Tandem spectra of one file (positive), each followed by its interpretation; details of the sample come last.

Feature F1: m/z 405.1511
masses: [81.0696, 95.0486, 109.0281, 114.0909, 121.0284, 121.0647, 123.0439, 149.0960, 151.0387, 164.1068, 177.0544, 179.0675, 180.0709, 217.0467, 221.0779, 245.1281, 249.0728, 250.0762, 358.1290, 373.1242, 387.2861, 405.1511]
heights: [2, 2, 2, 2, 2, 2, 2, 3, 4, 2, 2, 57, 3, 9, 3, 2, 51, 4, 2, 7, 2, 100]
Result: Mass differences fit CH4O to 373.1242. Tentative composition C19H26NaO8+. (p = 0.61). Retention 3.9 min.

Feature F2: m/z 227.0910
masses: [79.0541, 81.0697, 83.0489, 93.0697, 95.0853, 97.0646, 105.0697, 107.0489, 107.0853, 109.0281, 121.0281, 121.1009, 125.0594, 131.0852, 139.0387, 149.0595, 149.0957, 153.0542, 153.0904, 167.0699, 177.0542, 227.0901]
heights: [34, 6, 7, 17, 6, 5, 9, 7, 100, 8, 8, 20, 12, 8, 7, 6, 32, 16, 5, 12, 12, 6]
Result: Mass differences fit C2H4O2 to 167.0699. Assigned ions: 149.0957 C10H13O+, 107.0853 C8H11+, 79.0541 C6H7+. Likely formula C11H14O5 ([M+H]+, ion C11H15O5+). (p = 0.76). Retention 3.8 min.

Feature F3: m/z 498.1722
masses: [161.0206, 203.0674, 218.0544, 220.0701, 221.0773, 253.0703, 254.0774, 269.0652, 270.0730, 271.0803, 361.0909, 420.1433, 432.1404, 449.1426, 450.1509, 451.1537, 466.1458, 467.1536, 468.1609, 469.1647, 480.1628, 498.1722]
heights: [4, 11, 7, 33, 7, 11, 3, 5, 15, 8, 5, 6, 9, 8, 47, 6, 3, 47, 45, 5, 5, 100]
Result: Mass differences fit H2O to 480.1628, CH2O to 468.1609. Tentative composition C24H29NNaO9+. (p = 0.80). Retention 3.9 min.

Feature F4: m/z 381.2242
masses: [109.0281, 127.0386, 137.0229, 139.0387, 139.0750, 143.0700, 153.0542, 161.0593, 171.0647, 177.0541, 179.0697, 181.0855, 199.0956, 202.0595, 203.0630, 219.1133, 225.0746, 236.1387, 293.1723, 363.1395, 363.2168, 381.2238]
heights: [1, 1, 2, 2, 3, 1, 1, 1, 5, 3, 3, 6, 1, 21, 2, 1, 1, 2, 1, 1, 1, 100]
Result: Small ions: 171.0647 C8H11O4+, 153.0542 C8H9O3+, 139.0750 C8H11O2+, 139.0387 C7H7O3+, 109.0281 C6H5O2+. No formula scored well. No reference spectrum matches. Retention 3.9 min.

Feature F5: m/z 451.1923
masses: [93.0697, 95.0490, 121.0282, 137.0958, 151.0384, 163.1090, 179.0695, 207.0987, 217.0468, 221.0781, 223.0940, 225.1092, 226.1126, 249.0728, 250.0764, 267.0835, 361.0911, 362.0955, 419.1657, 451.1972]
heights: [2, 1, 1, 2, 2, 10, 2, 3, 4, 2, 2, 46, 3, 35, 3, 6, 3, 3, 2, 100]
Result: Candidate ion formulas, none certain: C21H32NaO9+ (88% of fragment height). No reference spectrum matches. Retention 3.8 min.

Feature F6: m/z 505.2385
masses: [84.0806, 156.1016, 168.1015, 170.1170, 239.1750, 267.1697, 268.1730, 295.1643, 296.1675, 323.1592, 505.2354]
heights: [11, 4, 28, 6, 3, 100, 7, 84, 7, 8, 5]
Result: Candidate ion formulas, none certain: C22H37N2O11+ (89% of fragment height). If right, neutral C22H36N2O11, [M+H]+. Assuming C22H37N2O11+: main product ions: 295.1643 C15H23N2O4+, 267.1697 C14H23N2O3+, 168.1015 C9H14NO2+, 84.0806 C5H10N+. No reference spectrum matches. Retention 3.7 min.

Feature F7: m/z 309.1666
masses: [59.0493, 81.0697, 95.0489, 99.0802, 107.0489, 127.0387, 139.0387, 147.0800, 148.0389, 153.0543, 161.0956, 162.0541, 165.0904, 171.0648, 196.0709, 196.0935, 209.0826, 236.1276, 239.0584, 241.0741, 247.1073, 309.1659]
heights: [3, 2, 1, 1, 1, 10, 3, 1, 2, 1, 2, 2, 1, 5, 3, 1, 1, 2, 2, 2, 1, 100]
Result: Tentative composition C15H26NaO5+. This ion alone may not settle the call. (p = 0.55). Retention 3.7 min.

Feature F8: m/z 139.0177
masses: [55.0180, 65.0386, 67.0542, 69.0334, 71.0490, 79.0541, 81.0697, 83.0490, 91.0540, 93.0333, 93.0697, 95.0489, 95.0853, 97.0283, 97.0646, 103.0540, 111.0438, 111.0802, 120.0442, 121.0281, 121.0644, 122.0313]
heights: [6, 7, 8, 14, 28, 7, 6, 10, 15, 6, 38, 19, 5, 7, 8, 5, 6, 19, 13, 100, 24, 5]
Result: Likely calcium adduct ion: CaC4H7N2O+. A better scan would help confirm this. (p = 0.77). Retention 3.8 min.

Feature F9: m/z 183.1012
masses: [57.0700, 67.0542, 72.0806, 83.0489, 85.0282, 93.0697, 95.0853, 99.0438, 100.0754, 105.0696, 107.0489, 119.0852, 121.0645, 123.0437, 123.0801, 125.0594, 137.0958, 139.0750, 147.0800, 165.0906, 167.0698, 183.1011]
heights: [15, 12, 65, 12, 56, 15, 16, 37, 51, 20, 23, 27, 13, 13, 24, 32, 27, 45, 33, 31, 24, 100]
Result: Mass differences fit H2O to 165.0906, 2 H2O to 147.0800, CH2O2 to 137.0958, CH2O2 + H2O to 119.0852. Ion formula C10H15O3+; adduct and structure open. (p = 0.98). Retention 3.9 min.

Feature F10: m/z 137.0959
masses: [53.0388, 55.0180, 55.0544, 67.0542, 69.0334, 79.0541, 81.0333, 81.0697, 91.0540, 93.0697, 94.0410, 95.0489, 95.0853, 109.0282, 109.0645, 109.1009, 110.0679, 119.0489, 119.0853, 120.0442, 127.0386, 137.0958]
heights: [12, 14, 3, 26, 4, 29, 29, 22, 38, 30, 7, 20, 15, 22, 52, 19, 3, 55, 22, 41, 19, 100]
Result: Mass differences fit H2O to 119.0853, C2H4 to 109.0645, C2H6O to 91.0540, C4H8 to 81.0333. Peaks explained: 109.0645 C7H9O+, 93.0697 C7H9+, 91.0540 C7H7+, 81.0333 C5H5O+, 79.0541 C6H7+, 67.0542 C5H7+. Ion formula C9H13O+; adduct and structure open. (p = 0.96). Retention 3.7 min.

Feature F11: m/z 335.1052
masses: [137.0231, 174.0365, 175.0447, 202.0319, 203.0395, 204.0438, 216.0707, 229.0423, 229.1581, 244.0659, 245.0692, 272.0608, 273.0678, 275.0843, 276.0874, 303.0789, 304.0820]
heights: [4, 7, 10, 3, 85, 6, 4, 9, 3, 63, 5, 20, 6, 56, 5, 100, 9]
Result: Mass differences fit CH4O to 303.0789, C2H4O2 to 275.0843. Fragment formulas: 303.0789 C15H15N2O3S+, 275.0843 C14H15N2O2S+. Likely formula C16H18N2O4S ([M+H]+, ion C16H19N2O4S+). (p = 0.88). Retention 3.9 min.

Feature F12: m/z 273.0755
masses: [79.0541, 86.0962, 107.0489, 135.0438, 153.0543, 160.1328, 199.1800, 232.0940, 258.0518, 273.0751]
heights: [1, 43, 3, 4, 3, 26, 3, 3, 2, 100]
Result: Small ions: 153.0543 C8H9O3+, 107.0489 C7H7O+, 86.0962 C5H12N+. Commonly read as 86.0962 (leucine or isoleucine immonium), though other structures fit. No formula scored well. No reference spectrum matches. Retention 3.8 min.

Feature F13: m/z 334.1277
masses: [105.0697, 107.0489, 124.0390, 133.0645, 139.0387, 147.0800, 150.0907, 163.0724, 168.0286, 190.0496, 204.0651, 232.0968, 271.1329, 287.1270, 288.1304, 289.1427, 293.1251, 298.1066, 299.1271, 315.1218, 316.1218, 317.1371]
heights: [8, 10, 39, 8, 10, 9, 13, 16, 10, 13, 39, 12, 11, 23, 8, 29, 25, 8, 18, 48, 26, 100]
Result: Fragment formulas: 204.0651 C11H10NO3+, 190.0496 C10H8NO3+, 150.0907 C9H12NO+, 124.0390 C6H6NO2+. Likely formula C17H19NO6 ([M+H]+, ion C17H20NO6+). Retention 3.7 min.

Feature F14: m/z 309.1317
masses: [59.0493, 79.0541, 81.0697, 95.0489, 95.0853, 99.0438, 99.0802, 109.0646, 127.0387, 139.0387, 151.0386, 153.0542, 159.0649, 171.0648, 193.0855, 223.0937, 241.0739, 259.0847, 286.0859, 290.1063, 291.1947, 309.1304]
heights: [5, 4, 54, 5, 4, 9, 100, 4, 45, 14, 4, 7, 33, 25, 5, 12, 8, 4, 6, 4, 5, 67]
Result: Small ions: 171.0648 C8H11O4+, 159.0649 C7H11O4+, 127.0387 C6H7O3+, 99.0802 C6H11O+, 81.0697 C6H9+. Candidate ion formulas, none certain: C16H21O6+ (79% of fragment height). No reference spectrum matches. Retention 3.8 min.

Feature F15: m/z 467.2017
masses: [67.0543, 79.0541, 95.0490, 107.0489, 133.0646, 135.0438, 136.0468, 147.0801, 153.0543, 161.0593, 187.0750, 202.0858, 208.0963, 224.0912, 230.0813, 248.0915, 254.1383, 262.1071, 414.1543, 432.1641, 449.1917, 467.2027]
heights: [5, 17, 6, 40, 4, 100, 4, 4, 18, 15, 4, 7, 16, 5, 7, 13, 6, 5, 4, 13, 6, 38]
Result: Likely calcium adduct ion: CaC18H37NO10+. (p = 0.51). Retention 3.8 min.

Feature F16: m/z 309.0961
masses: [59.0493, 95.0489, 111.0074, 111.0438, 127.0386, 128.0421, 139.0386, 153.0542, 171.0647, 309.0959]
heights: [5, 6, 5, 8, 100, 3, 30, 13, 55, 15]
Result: Likely formula C15H16O7 ([M+H]+, ion C15H17O7+). (p = 0.86). Retention 3.7 min.

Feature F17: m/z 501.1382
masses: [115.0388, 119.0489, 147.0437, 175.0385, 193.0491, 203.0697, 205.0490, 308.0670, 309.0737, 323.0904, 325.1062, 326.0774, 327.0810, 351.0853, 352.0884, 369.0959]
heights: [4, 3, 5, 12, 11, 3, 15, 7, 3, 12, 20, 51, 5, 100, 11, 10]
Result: Mass differences fit C5H8O4 to 369.0959, C6H8O6 to 325.1062. Assigned ions: 351.0853 C20H15O6+, 325.1062 C19H17O5+, 205.0490 C11H9O4+. Likely formula C25H24O11 ([M+H]+, ion C25H25O11+). (p = 0.75). Retention 3.7 min.

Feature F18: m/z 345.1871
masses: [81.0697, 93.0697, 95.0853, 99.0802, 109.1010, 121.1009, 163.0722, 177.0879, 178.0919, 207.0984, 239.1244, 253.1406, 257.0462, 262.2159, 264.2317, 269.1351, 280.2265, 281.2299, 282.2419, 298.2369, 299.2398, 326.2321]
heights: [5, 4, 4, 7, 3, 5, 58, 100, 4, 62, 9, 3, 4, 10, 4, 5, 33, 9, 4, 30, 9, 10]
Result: Tentative composition C15H30NaO7+. This ion alone may not settle the call. (p = 0.61). Retention 3.9 min.

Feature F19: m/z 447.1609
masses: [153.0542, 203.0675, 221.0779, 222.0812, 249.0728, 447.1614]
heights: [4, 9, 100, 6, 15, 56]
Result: Likely formula C21H28O9 ([M+Na]+, ion C21H28NaO9+). Class: Prenol lipids. A better scan would help confirm this. (p = 0.86). Retention 3.8 min.

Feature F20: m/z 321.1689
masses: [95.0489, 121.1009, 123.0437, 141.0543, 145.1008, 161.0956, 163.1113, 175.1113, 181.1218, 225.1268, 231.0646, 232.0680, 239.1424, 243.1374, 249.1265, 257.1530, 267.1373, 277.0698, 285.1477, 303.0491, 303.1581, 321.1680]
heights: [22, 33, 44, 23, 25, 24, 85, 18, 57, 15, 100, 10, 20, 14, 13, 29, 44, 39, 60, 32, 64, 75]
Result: Mass differences fit H2O to 303.1581, 2 H2O to 285.1477, 3 H2O to 267.1373, CH2O2 + H2O to 257.1530. Likely formula C18H24O5 ([M+H]+, ion C18H25O5+). (p = 0.94). Retention 3.9 min.
Ranked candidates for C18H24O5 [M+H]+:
- CC12CCC3C(CCC4(O)C(O)C(=O)C=CC34O)C1CCC2=O (4%)
- Tricycloalternarene L, CC(CCC(=O)O)C1=CCC2(C)OC3=C(CC12)C(=O)CCC3O (3%)
- Tricycloalternarene a, CC(CCC(=O)O)C1=CCC2(C)OC3=C(CC12)C(=O)C(O)CC3 (3%)
- something else (90%)

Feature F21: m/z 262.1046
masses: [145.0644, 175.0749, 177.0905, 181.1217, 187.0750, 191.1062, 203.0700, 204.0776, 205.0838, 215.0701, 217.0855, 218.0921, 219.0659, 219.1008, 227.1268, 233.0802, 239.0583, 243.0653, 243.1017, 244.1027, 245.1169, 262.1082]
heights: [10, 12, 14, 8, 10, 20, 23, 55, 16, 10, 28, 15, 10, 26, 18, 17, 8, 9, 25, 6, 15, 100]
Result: No formula scored well. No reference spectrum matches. Retention 3.7 min.

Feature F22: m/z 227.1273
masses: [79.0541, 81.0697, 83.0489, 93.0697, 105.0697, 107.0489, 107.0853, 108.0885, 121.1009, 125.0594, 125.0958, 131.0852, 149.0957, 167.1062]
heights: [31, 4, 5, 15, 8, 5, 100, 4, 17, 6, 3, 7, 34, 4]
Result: Likely formula C12H18O4 ([M+H]+, ion C12H19O4+). (p = 0.81). Retention 3.9 min.

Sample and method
Source: Alternaria
Mass spectrometer: Q Exactive
Preparation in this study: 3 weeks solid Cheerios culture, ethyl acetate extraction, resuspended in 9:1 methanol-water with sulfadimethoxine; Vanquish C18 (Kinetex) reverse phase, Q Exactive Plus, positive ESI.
Extract: ethyl acetate
Material: fungal culture extract
Method: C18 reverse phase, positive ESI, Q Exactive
Time: 3 weeks
Study: Chemical and Genetic Fungal Diversity
